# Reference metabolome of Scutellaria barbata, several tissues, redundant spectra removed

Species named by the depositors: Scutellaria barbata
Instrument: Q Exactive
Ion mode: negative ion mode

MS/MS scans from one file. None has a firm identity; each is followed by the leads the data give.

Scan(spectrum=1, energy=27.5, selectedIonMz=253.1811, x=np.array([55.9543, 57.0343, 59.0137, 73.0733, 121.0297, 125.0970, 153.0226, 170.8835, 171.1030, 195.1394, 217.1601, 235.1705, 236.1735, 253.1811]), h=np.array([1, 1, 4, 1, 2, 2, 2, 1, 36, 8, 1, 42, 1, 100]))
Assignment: Likely formula C15H26O3 ([M-H]-, ion C15H25O3-).
Peak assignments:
- 253.1811 = precursor
- 235.1705 = C15H23O2-
- 195.1394 = C12H19O2-
- 171.1030 = C9H15O3-
- 125.0970 = C8H13O-
- 59.0137 = C2H3O2-

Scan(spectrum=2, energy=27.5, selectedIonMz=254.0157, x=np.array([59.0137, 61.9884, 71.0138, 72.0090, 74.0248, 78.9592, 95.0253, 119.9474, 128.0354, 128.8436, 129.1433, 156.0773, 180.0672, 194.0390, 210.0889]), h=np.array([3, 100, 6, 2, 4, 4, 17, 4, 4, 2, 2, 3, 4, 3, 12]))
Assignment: No confident match or formula.

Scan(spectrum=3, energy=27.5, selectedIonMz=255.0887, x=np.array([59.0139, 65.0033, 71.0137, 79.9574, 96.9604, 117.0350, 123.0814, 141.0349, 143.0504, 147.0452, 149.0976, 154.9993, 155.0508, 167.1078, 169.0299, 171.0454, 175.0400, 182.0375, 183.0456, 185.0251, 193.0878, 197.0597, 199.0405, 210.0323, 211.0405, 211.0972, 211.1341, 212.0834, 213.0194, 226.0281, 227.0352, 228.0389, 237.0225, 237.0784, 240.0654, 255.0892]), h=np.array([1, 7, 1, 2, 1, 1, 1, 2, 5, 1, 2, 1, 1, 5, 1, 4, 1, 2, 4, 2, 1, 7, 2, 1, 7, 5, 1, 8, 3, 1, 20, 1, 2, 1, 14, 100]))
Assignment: Ion formula probably C13H11N4O2-.
Candidates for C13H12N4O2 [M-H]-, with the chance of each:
- 8-Phenyltheophylline, Cn1c(=O)c2[nH]c(-c3ccccc3)nc2n(C)c1=O, p=0.14
- other, p=0.86
Peak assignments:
- 255.0892 = precursor
- 240.0654 = C12H8N4O2-•
- 212.0834 = C12H10N3O-
- 197.0597 = C11H7N3O-•
- 171.0454 = C11H7O2-
- 155.0508 = C11H7O-
- 147.0452 = C9H7O2-
- 143.0504 = C10H7O-
- 117.0350 = C8H5O-
- 65.0033 = C4HO-
- 59.0139 = C2H3O2-

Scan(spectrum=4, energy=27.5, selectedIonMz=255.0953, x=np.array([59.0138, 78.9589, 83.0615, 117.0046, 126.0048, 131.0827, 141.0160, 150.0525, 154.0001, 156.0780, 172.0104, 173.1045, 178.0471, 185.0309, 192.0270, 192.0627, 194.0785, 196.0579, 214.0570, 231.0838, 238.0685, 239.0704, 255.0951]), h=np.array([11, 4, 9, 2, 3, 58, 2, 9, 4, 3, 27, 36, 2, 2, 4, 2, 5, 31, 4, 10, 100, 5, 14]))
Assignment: Ranked ion formulas (unconfirmed): C7H19N4O2S2- (score 0.34, explains 56%). Losses from the precursor: NH3 to 238.0685. Fragments with one fitting formula: 131.0827 C5H11N2O2-, 83.0615 C4H7N2-, 59.0138 C2H3O2-.

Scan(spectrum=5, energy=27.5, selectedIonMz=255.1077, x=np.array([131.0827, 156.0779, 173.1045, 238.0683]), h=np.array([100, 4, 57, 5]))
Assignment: Fragments with one fitting formula: 173.1045 C6H13N4O2-, 131.0827 C5H11N2O2-.

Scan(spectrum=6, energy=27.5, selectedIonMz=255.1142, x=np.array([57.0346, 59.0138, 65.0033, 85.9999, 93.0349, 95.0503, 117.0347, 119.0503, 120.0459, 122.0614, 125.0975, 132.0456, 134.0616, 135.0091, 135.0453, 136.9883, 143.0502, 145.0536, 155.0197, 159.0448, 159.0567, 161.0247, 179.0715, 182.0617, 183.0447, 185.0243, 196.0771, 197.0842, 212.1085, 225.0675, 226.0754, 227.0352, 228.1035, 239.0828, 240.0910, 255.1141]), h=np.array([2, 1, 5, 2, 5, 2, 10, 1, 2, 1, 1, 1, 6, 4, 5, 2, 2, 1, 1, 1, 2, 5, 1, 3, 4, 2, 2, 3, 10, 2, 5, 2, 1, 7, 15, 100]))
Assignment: Likely formula C15H16N2O2 ([M-H]-, ion C15H15N2O2-).
Peak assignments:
- 255.1141 = precursor
- 240.0910 = C14H12N2O2-•
- 239.0828 = C14H11N2O2-
- 228.1035 = C14H14NO2-
- 226.0754 = C13H10N2O2-•
- 225.0675 = C13H9N2O2-
- 212.1085 = C14H14NO-
- 197.0842 = C13H11NO-•
- 196.0771 = C13H10NO-
- 183.0447 = C12H7O2-
- 182.0617 = C12H8NO-
- 159.0567 = C9H7N2O-
- 159.0448 = C10H7O2-
- 143.0502 = C10H7O-
- 135.0453 = C8H7O2-
- 134.0616 = C8H8NO-
- 132.0456 = C8H6NO-
- 122.0614 = C7H8NO-
- 120.0459 = C7H6NO-
- 119.0503 = C8H7O-
- 117.0347 = C8H5O-
- 95.0503 = C6H7O-
- 93.0349 = C6H5O-
- 65.0033 = C4HO-
- 59.0138 = C2H3O2-
- 57.0346 = C3H5O-

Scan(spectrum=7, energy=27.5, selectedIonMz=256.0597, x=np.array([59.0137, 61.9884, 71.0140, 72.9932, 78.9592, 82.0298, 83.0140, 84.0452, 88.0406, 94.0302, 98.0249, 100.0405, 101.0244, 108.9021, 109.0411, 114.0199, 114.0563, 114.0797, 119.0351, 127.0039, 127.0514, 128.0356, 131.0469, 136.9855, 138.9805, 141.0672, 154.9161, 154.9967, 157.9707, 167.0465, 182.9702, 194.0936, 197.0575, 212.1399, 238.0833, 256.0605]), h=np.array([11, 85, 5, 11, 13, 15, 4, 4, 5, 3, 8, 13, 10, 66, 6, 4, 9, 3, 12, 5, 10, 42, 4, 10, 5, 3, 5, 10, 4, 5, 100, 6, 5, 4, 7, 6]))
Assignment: Fragments with one fitting formula: 128.0356 C5H6NO3-, 127.0514 C5H7N2O2-, 119.0351 C4H7O4-, 114.0563 C5H8NO2-, 109.0411 C5H5N2O-, 101.0244 C4H5O3-, 100.0405 C4H6NO2-, 98.0249 C4H4NO2-, 82.0298 C4H4NO-, 72.9932 C2HO3-, 59.0137 C2H3O2-.

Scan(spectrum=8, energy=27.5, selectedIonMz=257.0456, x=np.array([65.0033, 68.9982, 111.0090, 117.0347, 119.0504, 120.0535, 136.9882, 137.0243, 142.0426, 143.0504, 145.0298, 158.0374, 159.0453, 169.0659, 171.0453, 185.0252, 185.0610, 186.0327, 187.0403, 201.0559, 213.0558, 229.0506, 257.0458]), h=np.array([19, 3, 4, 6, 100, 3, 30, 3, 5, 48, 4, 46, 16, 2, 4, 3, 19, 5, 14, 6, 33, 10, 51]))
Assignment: Composition C14H9O5-; not identified further.
Peak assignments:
- 257.0458 = precursor
- 229.0506 = C13H9O4-
- 213.0558 = C13H9O3-
- 201.0559 = C12H9O3-
- 187.0403 = C11H7O3-
- 185.0610 = C12H9O2-
- 171.0453 = C11H7O2-
- 159.0453 = C10H7O2-
- 158.0374 = C10H6O2-•
- 143.0504 = C10H7O-
- 117.0347 = C8H5O-
- 111.0090 = C5H3O3-
- 65.0033 = C4HO-

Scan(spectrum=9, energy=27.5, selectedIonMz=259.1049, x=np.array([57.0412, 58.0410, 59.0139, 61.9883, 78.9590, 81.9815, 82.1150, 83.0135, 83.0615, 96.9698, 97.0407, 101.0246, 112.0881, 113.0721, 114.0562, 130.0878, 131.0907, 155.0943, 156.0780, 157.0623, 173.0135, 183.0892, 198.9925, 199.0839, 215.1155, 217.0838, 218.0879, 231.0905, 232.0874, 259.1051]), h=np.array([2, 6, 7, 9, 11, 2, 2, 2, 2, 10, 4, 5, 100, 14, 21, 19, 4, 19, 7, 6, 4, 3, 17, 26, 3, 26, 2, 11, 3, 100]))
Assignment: Ion formula probably C9H15N4O5-.
Peak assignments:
- 259.1051 = precursor
- 217.0838 = C8H13N2O5-
- 199.0839 = C7H11N4O3-
- 157.0623 = C6H9N2O3-
- 156.0780 = C6H10N3O2-
- 155.0943 = C6H11N4O-
- 130.0878 = C6H12NO2-
- 114.0562 = C5H8NO2-
- 113.0721 = C5H9N2O-
- 112.0881 = C5H10N3-
- 101.0246 = C4H5O3-
- 97.0407 = C4H5N2O-
- 59.0139 = C2H3O2-

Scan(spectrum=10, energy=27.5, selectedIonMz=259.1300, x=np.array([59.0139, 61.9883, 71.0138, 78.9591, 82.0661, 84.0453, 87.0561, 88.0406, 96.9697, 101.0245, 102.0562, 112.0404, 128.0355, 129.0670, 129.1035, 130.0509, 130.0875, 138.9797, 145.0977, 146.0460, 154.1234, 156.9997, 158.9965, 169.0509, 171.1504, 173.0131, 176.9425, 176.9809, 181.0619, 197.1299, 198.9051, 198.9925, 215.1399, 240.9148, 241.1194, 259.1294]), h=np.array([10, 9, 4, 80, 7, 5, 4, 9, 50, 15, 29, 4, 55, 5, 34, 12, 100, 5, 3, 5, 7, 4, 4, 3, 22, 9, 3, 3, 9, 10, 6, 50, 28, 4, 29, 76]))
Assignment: Likely Leu-Glu, CC(C)CC(N)C(=O)NC(CCC(=O)O)C(=O)O or a close isomer (C11H20N2O5, [M-H]-).
Candidates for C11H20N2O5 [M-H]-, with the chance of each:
- Isoleucylglutamate, CCC(C)C(N)C(=O)NC(CCC(=O)O)C(=O)O, p=0.27
- Leu-Glu, CC(C)CC(N)C(=O)NC(CCC(=O)O)C(=O)O, p=0.23
- other, p=0.50
Peak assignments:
- 259.1294 = precursor
- 241.1194 = C11H17N2O4-
- 215.1399 = C10H19N2O3-
- 197.1299 = C10H17N2O2-
- 181.0619 = C8H9N2O3-
- 171.1504 = C9H19N2O-
- 154.1234 = C9H16NO-
- 146.0460 = C5H8NO4-
- 130.0875 = C6H12NO2-
- 130.0509 = C5H8NO3-
- 129.1035 = C6H13N2O-
- 129.0670 = C5H9N2O2-
- 128.0355 = C5H6NO3-
- 102.0562 = C4H8NO2-
- 101.0245 = C4H5O3-
- 88.0406 = C3H6NO2-
- 87.0561 = C3H7N2O-
- 84.0453 = C4H6NO-
- 82.0661 = C5H8N-
- 59.0139 = C2H3O2-

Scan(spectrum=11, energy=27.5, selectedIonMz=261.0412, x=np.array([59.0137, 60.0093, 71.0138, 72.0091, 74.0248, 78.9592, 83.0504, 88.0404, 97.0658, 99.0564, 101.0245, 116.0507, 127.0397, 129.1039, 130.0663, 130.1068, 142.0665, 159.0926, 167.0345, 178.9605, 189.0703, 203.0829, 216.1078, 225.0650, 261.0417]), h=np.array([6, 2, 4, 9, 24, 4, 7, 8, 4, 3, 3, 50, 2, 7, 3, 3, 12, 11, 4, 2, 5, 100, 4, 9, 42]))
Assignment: Fragments with one fitting formula: 88.0404 C3H6NO2-, 74.0248 C2H4NO2-, 72.0091 C2H2NO2-, 59.0137 C2H3O2-. Often a marker: 74.0248 (glycinate); isomers are possible.

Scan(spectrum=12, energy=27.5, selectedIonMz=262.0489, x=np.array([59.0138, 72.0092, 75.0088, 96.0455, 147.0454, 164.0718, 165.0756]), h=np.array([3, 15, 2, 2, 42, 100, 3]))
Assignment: Ranked ion formulas (unconfirmed): C9H13NO6P- (score 0.66, explains 88%); C10H13ClNO5- (score 0.32, explains 88%). Top candidate: [M-H]- of C9H14NO6P. Under C9H13NO6P-: main product ions: 164.0718 C9H10NO2-, 72.0092 C2H2NO2-. Losses from the precursor: H3PO4 to 164.0718.

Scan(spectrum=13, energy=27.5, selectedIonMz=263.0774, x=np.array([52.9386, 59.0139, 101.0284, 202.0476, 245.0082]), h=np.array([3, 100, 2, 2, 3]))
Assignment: Likely formula C10H16O8 ([M-H]-, ion C10H15O8-).
Candidates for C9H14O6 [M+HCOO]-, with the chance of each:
- triacetin, CC(=O)OCC(COC(C)=O)OC(C)=O, p=0.13
- other, p=0.87
Peak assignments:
- 59.0139 = C2H3O2-

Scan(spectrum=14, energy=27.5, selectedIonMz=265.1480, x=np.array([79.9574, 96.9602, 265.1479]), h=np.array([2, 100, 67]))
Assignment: Likely Dodecyl sulfate, CCCCCCCCCCCCOS(=O)(=O)O or a close isomer (C12H26O4S, [M-H]-). Likely class: Organic sulfuric acids and derivatives.
Candidates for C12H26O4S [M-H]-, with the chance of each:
- Dodecyl sulfate, CCCCCCCCCCCCOS(=O)(=O)O, p=0.71
- other, p=0.29
Peak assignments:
- 265.1479 = precursor
- 96.9602 = HO4S-

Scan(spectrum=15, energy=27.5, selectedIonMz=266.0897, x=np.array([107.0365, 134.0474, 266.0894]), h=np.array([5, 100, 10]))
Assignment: [M-H]- of C10H13N5O4, probably Adenosine, Nc1ncnc2c1ncn2C1OC(CO)C(O)C1O.
Candidates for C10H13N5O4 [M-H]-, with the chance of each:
- Adenosine, Nc1ncnc2c1ncn2C1OC(CO)C(O)C1O, p=0.78
- other, p=0.22
Peak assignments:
- 266.0894 = precursor
- 134.0474 = C5H4N5- deprotonated adenine
- 107.0365 = C4H3N4-

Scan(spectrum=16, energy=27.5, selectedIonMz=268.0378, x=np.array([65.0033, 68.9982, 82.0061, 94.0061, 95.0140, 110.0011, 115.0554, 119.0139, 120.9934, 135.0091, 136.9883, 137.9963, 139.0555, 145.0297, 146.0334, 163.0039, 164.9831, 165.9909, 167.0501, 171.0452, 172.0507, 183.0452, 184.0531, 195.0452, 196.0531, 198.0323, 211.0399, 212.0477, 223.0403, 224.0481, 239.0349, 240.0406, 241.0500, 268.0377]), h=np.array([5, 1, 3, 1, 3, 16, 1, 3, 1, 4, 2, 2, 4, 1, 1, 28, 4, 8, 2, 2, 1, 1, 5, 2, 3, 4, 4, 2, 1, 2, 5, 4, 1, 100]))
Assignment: Ranked ion formulas (unconfirmed): C12H11ClNO4- (score 0.12, explains 88%). Fragments with one fitting formula: 95.0140 C5H3O2-.
